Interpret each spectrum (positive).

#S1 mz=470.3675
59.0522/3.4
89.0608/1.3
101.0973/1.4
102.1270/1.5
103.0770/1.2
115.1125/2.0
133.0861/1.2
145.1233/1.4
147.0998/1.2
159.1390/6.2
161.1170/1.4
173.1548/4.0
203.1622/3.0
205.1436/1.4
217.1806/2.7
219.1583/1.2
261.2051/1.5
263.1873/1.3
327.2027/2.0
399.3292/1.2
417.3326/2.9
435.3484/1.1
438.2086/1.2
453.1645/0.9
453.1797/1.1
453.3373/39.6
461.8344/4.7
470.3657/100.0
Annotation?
Tentative composition C23H52NO8+. This scan alone may not settle the call. Elutes at 0.8 min.

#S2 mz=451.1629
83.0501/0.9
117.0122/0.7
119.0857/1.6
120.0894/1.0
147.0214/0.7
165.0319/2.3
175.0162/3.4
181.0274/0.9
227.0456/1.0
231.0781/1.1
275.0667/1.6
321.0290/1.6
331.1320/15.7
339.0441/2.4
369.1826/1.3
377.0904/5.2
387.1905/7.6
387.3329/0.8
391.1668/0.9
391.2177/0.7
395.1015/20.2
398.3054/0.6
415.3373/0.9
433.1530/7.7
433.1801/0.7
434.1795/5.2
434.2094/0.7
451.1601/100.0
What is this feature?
Formula candidates: C25H29ClNaO4+ (score 0.10, explains 81%). Precursor loses H2O to 433.1530, C4H8 to 395.1015. Low-mass fragments fit 119.0857 C9H11+. Elutes at 0.9 min.

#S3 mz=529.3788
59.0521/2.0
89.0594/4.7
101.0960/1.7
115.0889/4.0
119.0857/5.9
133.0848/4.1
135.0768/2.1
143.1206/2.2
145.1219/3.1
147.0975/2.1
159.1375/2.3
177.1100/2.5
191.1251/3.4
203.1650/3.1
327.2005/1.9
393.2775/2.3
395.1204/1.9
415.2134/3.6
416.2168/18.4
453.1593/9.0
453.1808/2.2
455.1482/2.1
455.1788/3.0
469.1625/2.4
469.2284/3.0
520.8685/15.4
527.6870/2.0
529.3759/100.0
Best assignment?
Low-mass fragments fit 119.0857 C9H11+, 89.0594 C4H9O2+. Often a marker: 89.0594 (polyethylene glycol unit); isomers are possible. Elutes at 0.6 min.

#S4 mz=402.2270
133.0648/100.0 C9H9O+
235.1338/6.4 C14H19O3+ (loss of C9H13NO2)
251.1275/78.7 C14H19O4+ (loss of C9H13NO)
367.1877/2.2
385.1991/32.5 C23H29O5+ (loss of NH3)
402.2246/14.0 precursor
Annotation?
Tentative composition C23H32NO5+. Confidence 0.67. Elutes at 1.0 min.

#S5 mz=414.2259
88.1120/2.1
95.0504/5.2
102.1279/6.7
107.0871/4.2
119.0860/62.5 C9H11+
129.0550/3.4
133.0643/6.8 C9H9O+
135.0808/12.4 C9H11O+
159.1170/2.3
199.1101/2.3
217.1187/3.1
247.1322/6.9 C15H19O3+ (loss of C9H13NO2)
263.1272/68.3 C15H19O4+ (loss of C9H13NO)
397.2006/100.0 C24H29O5+ (loss of NH3)
414.2282/48.2 precursor
What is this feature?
Likely formula C24H28O5 ([M+NH4]+, ion C24H32NO5+). Confidence 0.87. Elutes at 1.0 min.

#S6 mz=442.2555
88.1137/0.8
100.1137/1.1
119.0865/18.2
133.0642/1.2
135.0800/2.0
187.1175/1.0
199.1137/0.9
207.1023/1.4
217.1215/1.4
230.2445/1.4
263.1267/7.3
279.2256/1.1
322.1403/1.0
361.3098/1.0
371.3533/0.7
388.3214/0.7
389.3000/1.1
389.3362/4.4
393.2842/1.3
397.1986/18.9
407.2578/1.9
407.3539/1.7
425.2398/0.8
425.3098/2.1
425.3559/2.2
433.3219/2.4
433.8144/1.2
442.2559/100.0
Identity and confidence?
Formula candidates: C19H41NO8P+ (score 0.44, explains 49%). Precursor loses C2H7N to 397.1986. Elutes at 0.9 min.

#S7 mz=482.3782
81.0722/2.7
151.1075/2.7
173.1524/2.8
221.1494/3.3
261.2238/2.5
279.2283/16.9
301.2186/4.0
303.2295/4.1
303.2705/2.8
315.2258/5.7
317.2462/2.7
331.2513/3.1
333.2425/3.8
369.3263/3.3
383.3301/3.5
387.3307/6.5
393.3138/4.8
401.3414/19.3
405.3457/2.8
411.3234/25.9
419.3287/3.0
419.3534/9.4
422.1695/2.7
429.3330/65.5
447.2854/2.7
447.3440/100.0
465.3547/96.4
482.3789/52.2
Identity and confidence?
Precursor loses NH3 to 465.3547, H2O + NH3 to 447.3440. Elutes at 1.0 min.

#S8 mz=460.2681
107.0864/2.0
119.0860/49.4 C9H11+
129.0553/1.7
135.0807/15.1 C9H11O+
147.0658/1.6
281.1378/9.9 C15H21O5+ (loss of C11H17NO)
295.1184/1.6
397.2007/2.0
415.2100/67.2 C24H31O6+ (loss of C2H7N)
443.2054/1.4
460.2678/100.0 precursor
What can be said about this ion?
Tentative composition C26H38NO6+. Confidence 0.59. Elutes at 0.6 min.

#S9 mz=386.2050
83.0504/6.2
175.0160/3.2
227.0458/2.8
257.0565/8.4 C11H14O5P+ (loss of C8H19N)
313.1203/85.4 C15H22O5P+ (loss of C4H11N)
369.1820/100.0 C19H30O5P+ (loss of NH3)
386.2081/20.7 precursor
What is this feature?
Tentative composition C19H33NO5P+. Confidence 0.57. Elutes at 0.8 min.

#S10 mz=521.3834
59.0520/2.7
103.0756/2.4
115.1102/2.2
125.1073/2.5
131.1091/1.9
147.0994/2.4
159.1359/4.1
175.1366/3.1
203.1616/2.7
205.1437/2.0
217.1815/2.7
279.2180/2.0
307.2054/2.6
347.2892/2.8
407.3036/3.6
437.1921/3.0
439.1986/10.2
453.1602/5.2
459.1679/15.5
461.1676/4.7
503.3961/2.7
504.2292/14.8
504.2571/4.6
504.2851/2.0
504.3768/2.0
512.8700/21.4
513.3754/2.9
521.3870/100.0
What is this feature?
Low-mass fragments fit 125.1073 C7H13N2+, 103.0756 C5H11O2+. Elutes at 0.9 min.

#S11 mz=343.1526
105.0336/23.3 C7H5O+
163.0747/100.0 C10H11O2+ (loss of C10H12O3)
302.1401/14.8
343.1538/15.8 precursor
Annotation?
[M+H]+ of C20H22O5; best candidate, uncertain: Di(propylene glycol) dibenzoate, CC(COCC(C)OC(=O)c1ccccc1)OC(=O)c1ccccc1. Class: Benzene and substituted derivatives. Confidence 0.69. Elutes at 1.0 min.
Possible structures for C20H22O5 [M+H]+ (probability): Di(propylene glycol) dibenzoate, CC(COCC(C)OC(=O)c1ccccc1)OC(=O)c1ccccc1 69% | 2-(2-benzoyloxypropoxy)propyl benzoate, CC(COC(=O)c1ccccc1)OCC(C)OC(=O)c1ccccc1 9% | 3-(3-benzoyloxypropoxy)propyl benzoate, O=C(OCCCOCCCOC(=O)c1ccccc1)c1ccccc1 8% | 2-(1-benzoyloxypropan-2-yloxy)propyl benzoate, CC(COC(=O)c1ccccc1)OC(C)COC(=O)c1ccccc1 8% | not listed 6%

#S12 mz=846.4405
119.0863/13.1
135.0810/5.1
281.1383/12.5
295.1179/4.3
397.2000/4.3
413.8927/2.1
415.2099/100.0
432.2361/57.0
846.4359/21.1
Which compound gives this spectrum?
Low-mass fragments fit 135.0810 C9H11O+, 119.0863 C9H11+. Elutes at 0.6 min.

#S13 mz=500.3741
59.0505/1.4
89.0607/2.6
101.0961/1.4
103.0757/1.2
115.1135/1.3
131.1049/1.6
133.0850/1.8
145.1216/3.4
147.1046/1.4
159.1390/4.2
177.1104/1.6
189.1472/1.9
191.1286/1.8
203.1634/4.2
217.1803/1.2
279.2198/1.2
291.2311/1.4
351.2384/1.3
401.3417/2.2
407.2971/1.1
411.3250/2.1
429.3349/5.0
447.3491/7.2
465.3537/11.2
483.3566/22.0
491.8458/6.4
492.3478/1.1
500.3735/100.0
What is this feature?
Low-mass fragments fit 103.0757 C5H11O2+, 101.0961 C6H13O+. Elutes at 0.6 min.

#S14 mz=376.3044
88.1120/3.4
89.0592/9.2
93.0700/9.3 C7H9+
95.0854/9.6 C7H11+
95.0940/6.0
97.0642/4.7 C6H9O+
107.0861/12.5 C8H11+
109.1007/6.4 C8H13+
119.0855/10.5 C9H11+
121.1021/13.4
133.0861/15.1
135.1165/53.2 C10H15+
149.1282/3.2
151.0967/64.2 C6H15O4+
151.1536/5.8
153.1278/18.0 C10H17O+
191.1797/88.3 C14H23+ (loss of C6H19NO5)
209.1892/17.3
231.1679/4.1
256.9526/4.0
277.1779/3.0
327.2228/4.9
341.2706/42.5
359.1189/7.7
359.2037/7.7
359.2468/3.0
359.2847/5.5
376.3044/100.0 precursor
Annotation?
Tentative composition C20H42NO5+. Confidence 0.75. Elutes at 0.8 min.

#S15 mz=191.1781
55.0561/4.5
69.0712/4.9
77.0426/3.3
79.0541/7.0 C6H7+ (loss of C8H16)
91.0553/15.9
93.0675/8.0
95.0876/6.4
105.0712/17.5
107.0862/17.3 C8H11+ (loss of C6H12)
109.1012/2.3
115.0507/2.6
117.0682/4.7
117.0776/2.7
119.0864/17.5 C9H11+ (loss of C5H12)
120.0928/2.6
120.1003/4.1
121.1011/17.3 C9H13+ (loss of C5H10)
123.1202/2.8
133.1016/17.0 C10H13+ (loss of C4H10)
135.1172/89.1 C10H15+ (loss of C4H8)
148.1194/4.5
148.1241/3.8
149.0260/8.8
149.1323/14.1 C11H17+ (loss of C3H6)
162.1301/3.2
189.0744/3.4
191.1794/100.0 precursor
Annotation?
The ion is C14H23+. This scan alone may not settle the call. Confidence 0.98. Elutes at 0.8 min.

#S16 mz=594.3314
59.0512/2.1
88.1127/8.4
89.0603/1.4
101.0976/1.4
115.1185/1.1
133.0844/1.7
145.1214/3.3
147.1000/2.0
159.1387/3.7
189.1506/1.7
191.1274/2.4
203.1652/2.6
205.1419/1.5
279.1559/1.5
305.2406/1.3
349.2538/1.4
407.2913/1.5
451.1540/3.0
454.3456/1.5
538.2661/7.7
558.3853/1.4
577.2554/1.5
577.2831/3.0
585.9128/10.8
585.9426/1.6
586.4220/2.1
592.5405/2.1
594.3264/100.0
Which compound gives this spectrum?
Low-mass fragments fit 159.1387 C9H19O2+, 89.0603 C4H9O2+, 88.1127 C5H14N+. Elutes at 1.0 min.

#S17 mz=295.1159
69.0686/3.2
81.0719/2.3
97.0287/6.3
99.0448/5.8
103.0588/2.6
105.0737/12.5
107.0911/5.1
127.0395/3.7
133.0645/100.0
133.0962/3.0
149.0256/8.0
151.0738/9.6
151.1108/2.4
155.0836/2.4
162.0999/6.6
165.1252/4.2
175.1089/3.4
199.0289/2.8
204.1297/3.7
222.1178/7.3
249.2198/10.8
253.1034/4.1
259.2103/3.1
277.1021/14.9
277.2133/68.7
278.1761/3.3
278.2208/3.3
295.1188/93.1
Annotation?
Precursor loses C6H10O5 to 133.0645. Low-mass fragments fit 99.0448 C5H7O2+, 97.0287 C5H5O2+. Elutes at 0.6 min.

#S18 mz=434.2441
107.0861/4.5 C8H11+
108.0897/2.8
119.0861/60.3 C9H11+
120.0894/42.3
121.0926/11.0
129.0543/2.5
135.0805/25.5 C9H11O+
136.0842/17.5
137.0863/6.9
147.0652/2.1
281.1375/4.0
282.1416/8.9
283.1434/11.9 C17H19N2O2+ (loss of C9H13NO)
297.1214/2.5
399.2046/4.5 C26H27N2O2+ (loss of H2O + NH3)
416.2128/9.2
417.2161/100.0 C26H29N2O3+ (loss of NH3)
434.2431/36.5 precursor
What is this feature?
Tentative composition C26H32N3O3+. This scan alone may not settle the call. Confidence 0.67. Elutes at 0.6 min.

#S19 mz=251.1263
105.0699/11.4 C8H9+ (loss of C6H10O4)
133.0639/100.0 C9H9O+ (loss of C5H10O3)
137.1007/2.3
149.0222/12.8 C8H5O3+ (loss of C6H14O)
149.0567/2.4
177.0549/3.1
205.0883/2.6
209.1146/4.4
251.1275/27.6 precursor
Best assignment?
Likely formula C14H18O4 ([M+H]+, ion C14H19O4+). Confidence 0.80. Elutes at 1.0 min.

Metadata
Sample metadata: method: positive mode QTOF; run type: pooled QC
Project: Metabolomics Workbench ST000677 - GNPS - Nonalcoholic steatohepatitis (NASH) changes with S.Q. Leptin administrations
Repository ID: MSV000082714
